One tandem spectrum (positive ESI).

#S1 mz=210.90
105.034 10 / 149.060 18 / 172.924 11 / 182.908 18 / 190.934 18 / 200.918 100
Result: Reads as inorganic or metal-containing ion. Confidence 0.80. RT 1.4 min.

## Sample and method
Acquired on: qExactive
Study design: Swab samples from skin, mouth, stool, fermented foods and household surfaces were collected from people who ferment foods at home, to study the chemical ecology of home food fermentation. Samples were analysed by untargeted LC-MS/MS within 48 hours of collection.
Run type: blank
Method: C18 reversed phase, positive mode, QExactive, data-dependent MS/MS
Project: Fermentation Festival Samples GNPS
MassIVE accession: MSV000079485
